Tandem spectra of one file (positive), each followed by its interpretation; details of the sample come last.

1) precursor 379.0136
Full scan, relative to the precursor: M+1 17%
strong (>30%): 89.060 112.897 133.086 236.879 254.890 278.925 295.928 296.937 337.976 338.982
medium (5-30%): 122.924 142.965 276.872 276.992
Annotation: Reads as inorganic or metal-containing ion. Confidence 0.80. Eluted at 37.8 min. Energy setting: 30.

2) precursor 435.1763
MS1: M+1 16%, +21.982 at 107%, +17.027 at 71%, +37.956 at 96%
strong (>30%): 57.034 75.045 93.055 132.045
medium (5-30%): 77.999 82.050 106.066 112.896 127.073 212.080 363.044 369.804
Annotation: Best ion formula, uncertain: C21H27N2O8+. Confidence 0.63. Eluted at 37.9 min. Energy setting: 30.
Assigned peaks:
  m/z 57.034 C3H5O+
  m/z 75.045 C3H7O2+
  m/z 93.055 C3H9O3+
  m/z 106.066 C7H8N+
  m/z 132.045 C8H6NO+
  m/z 212.080 C9H12N2O4+•
Structure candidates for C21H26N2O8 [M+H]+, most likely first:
  O=C(Nc1ccc(Cc2ccc(NC(=O)OCC(O)CO)cc2)cc1)OCC(O)CO (in silico) 0.18
  none of these 0.82

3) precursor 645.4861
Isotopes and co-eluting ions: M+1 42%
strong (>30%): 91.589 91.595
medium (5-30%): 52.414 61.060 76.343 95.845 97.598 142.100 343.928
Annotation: Best ion formula, uncertain: C38H70KO5+. This ion alone may not settle the call. Some main peaks are unassigned, so the spectrum may be mixed. Eluted at 38.1 min. Energy setting: 30.

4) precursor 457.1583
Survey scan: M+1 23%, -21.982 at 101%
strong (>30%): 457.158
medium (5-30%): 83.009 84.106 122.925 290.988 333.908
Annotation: Composition C21H26N2NaO8+; not identified further. This ion alone may not settle the call. Eluted at 38.1 min. Energy setting: 30.

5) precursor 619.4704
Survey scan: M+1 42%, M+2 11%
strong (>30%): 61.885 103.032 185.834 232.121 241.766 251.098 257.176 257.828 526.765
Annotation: Composition C36H68KO5+; not identified further. This ion alone may not settle the call. Some main peaks are unassigned, so the spectrum may be mixed. Eluted at 37.7 min. Energy setting: 30.

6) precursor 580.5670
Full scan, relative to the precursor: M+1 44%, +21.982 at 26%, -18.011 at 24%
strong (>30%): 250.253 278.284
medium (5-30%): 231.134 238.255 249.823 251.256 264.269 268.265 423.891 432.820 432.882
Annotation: Likely the lipid Cer 37:1;O2 (C37H73NO3, [M+H]+). Confidence 0.72. Eluted at 37.6 min. Energy setting: 30.
Assigned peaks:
  m/z 238.255 C16H32N+
  m/z 250.253 C17H32N+
  m/z 264.269 C18H34N+
  m/z 278.284 C19H36N+

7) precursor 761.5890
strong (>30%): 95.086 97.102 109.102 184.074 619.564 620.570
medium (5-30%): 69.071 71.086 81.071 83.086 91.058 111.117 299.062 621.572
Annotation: Best ion formula, uncertain: C42H83NO8P+. What was isolated is the M+1 isotope of that ion. The spectrum may be mixed. Eluted at 37.8 min. Energy setting: 30.

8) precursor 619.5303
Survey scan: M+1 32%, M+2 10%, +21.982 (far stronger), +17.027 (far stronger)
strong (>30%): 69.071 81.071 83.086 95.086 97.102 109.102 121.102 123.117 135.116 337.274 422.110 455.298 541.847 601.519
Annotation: Best ion formula, uncertain: C39H71O5+. Confidence 0.76. Eluted at 37.6 min. Energy setting: 30.
Assigned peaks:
  m/z 69.071 C5H9+
  m/z 81.071 C6H9+
  m/z 83.086 C6H11+
  m/z 95.086 C7H11+
  m/z 97.102 C7H13+
  m/z 109.102 C8H13+
  m/z 121.102 C9H13+
  m/z 123.117 C9H15+
  m/z 337.274 C21H37O3+

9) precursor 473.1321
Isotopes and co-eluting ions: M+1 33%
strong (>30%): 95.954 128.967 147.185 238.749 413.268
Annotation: Composition C21H26KN2O8+; not identified further. This ion alone may not settle the call. Some main peaks are unassigned, so the spectrum may be mixed. Eluted at 38.1 min. Energy setting: 30.

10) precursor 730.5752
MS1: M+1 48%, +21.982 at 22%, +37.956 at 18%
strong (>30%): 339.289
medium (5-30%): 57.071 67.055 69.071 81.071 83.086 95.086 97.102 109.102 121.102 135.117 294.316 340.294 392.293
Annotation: Composition C41H81NO7P+; not identified further. Likely class: Glycerophospholipids. Confidence 1.00. Eluted at 38.1 min. Energy setting: 30.
Assigned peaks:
  m/z 57.071 C4H9+
  m/z 67.055 C5H7+
  m/z 69.071 C5H9+
  m/z 81.071 C6H9+
  m/z 83.086 C6H11+
  m/z 95.086 C7H11+
  m/z 97.102 C7H13+
  m/z 109.102 C8H13+
  m/z 121.102 C9H13+
  m/z 135.117 C10H15+
  m/z 294.316 C20H40N+
  m/z 392.293 C20H43NO4P+

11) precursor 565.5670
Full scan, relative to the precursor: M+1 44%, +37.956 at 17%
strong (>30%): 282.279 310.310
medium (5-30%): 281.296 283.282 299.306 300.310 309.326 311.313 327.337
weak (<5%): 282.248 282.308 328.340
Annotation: Best ion formula, uncertain: C36H73N2O2+. This spectrum alone may not be enough to confirm it. Confidence 0.83. Eluted at 37.7 min. Energy setting: 30.
Assigned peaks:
  m/z 281.296 C18H37N2+
  m/z 282.279 C18H36NO+
  m/z 299.306 C18H39N2O+
  m/z 327.337 C20H43N2O+
Structure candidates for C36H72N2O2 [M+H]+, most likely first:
  N-[2-(hexadecanoylamino)ethyl]octadecanamide, CCCCCCCCCCCCCCCCCC(=O)NCCNC(=O)CCCCCCCCCCCCCCC 0.11
  CCCCCCCCCCCCCCCC(=O)NCCN(CC)C(=O)CCCCCCCCCCCCCCC (in silico) 0.05
  none of these 0.84

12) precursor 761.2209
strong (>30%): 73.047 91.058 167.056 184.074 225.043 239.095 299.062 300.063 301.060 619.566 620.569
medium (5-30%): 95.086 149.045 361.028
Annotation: No confident match or formula. The spectrum may be mixed. Eluted at 37.6 min. Energy setting: 30.

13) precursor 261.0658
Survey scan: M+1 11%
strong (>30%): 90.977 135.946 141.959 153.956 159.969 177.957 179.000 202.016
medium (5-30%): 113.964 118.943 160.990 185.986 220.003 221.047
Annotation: Reads as iron adduct ion (FeC9H19NO4+). Confidence 0.83. Eluted at 38.0 min. Energy setting: 30.

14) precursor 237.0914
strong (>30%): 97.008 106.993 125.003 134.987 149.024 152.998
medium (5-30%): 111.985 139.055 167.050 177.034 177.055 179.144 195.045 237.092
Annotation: No annotation. The spectrum may be mixed. Eluted at 37.9 min. Energy setting: 30.

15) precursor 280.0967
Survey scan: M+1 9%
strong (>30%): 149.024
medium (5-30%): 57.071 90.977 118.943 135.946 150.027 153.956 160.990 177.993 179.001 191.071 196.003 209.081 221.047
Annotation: Formula candidates: C17H14NO3+ 0.28. Eluted at 38.1 min. Energy setting: 30.

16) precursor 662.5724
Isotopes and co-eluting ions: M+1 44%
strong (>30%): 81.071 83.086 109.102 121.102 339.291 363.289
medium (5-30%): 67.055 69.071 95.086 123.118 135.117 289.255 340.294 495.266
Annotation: C41H76NO5+; most likely C41H72O5 as [M+NH4]+. No structure assigned. Likely class: Glycerolipids. Confidence 0.91. Eluted at 37.6 min. Energy setting: 30.
Assigned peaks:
  m/z 67.055 C5H7+
  m/z 69.071 C5H9+
  m/z 81.071 C6H9+
  m/z 83.086 C6H11+
  m/z 95.086 C7H11+
  m/z 109.102 C8H13+
  m/z 121.102 C9H13+
  m/z 123.118 C9H15+
  m/z 135.117 C10H15+
  m/z 339.291 C21H39O3+

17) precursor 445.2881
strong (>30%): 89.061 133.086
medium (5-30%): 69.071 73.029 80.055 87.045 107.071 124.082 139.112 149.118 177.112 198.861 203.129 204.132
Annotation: No confident match or formula. The spectrum may be mixed. Eluted at 37.9 min. Energy setting: 30.

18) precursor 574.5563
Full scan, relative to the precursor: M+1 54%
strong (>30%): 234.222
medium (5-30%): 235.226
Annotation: Formula candidates: C38H72NO2+ 0.74. Eluted at 38.1 min. Energy setting: 30.

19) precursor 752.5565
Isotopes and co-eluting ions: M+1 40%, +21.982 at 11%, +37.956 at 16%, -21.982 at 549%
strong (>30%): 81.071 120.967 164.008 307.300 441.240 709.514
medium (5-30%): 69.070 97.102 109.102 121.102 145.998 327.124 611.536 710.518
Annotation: Best ion formula, uncertain: C41H80NNaO7P+. Likely class: Glycerophospholipids. Confidence 0.86. Eluted at 38.2 min. Energy setting: 30.
Assigned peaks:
  m/z 69.070 C5H9+
  m/z 81.071 C6H9+
  m/z 97.102 C7H13+
  m/z 109.102 C8H13+
  m/z 121.102 C9H13+
  m/z 145.998 C2H6NNaO3P+
  m/z 164.008 C2H8NNaO4P+
  m/z 307.300 C21H39O+
  m/z 441.240 C21H39NaO6P+

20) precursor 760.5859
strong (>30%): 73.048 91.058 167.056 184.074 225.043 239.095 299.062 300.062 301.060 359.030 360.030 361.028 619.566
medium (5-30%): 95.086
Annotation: Reads as siloxane background ion. Confidence 0.95. The spectrum may be mixed. Eluted at 37.7 min. Energy setting: 30.

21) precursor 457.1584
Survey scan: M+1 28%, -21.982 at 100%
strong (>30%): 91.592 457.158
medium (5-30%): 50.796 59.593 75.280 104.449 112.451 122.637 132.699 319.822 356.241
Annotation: Best ion formula, uncertain: C21H26N2NaO8+. This ion alone may not settle the call. Eluted at 37.8 min. Energy setting: 30.

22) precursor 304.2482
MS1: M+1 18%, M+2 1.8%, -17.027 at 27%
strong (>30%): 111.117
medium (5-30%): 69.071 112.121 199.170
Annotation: Likely 2,2,4-Trimethyl-1,3-pentadienol diisobutyrate, CC(C)C(=O)OCC(C)(C)C(OC(=O)C(C)C)C(C)C (C16H30O4, [M+NH4]+). Likely class: Carboxylic acids and derivatives. Confidence 0.87. Eluted at 38.0 min. Energy setting: 30.
Assigned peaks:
  m/z 69.071 C5H9+
  m/z 111.117 C8H15+
  m/z 199.170 C12H23O2+
Structure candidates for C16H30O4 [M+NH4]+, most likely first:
  2,2,4-Trimethyl-1,3-pentadienol diisobutyrate, CC(C)C(=O)OCC(C)(C)C(OC(=O)C(C)C)C(C)C 0.87
  (3-butanoyloxy-2,2,4-trimethylpentyl) butanoate, CCCC(=O)OCC(C)(C)C(OC(=O)CCC)C(C)C 0.04
  none of these 0.09

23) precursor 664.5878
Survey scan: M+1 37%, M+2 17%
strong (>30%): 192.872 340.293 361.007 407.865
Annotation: Best ion formula, uncertain: C41H78NO5+. This scan alone may not settle the call. Some main peaks are unassigned, so the spectrum may be mixed. Eluted at 37.6 min. Energy setting: 30.

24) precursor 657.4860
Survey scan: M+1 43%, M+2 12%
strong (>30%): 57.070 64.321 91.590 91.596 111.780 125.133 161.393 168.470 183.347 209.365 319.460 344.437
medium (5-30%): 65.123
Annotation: Composition C39H70KO5+; not identified further. This ion alone may not settle the call. Some main peaks are unassigned, so the spectrum may be mixed. Eluted at 37.7 min. Energy setting: 30.

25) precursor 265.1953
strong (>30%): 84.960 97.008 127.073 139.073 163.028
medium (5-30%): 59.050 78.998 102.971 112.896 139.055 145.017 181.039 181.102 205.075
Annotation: No annotation. The spectrum may be mixed. Eluted at 38.0 min. Energy setting: 30.

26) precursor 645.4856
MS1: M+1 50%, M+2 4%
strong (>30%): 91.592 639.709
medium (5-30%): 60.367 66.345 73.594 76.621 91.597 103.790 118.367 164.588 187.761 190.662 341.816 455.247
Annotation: Composition C38H70KO5+; not identified further. This ion alone may not settle the call. Some main peaks are unassigned, so the spectrum may be mixed. Eluted at 37.9 min. Energy setting: 30.

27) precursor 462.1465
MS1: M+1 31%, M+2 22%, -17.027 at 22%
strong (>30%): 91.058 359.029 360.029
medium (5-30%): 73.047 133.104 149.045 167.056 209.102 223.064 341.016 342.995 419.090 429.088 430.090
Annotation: Reads as siloxane background ion. Confidence 0.95. Eluted at 38.1 min. Energy setting: 30.

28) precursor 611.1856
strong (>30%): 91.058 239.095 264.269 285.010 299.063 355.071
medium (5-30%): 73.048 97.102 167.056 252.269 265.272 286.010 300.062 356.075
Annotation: Reads as siloxane background ion. Confidence 0.95. The spectrum may be mixed. Eluted at 37.6 min. Energy setting: 30.

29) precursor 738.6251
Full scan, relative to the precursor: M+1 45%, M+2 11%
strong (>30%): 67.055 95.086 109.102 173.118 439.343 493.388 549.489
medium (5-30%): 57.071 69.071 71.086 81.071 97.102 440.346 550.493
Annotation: Best ion formula, uncertain: C44H84NO7+. Eluted at 38.1 min. Energy setting: 30.
Assigned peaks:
  m/z 57.071 C4H9+
  m/z 67.055 C5H7+
  m/z 69.071 C5H9+
  m/z 71.086 C5H11+
  m/z 81.071 C6H9+
  m/z 95.086 C7H11+
  m/z 97.102 C7H13+
  m/z 109.102 C8H13+
  m/z 173.118 C9H17O3+
  m/z 439.343 C26H47O5+
  m/z 549.489 C35H65O4+

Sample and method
Source given for the study: Reticulitermes speratus
MS platform: Q Exactive
This injection: isolate: SQMC_MT548; tissue: Secondary queen midgut content; sex: female
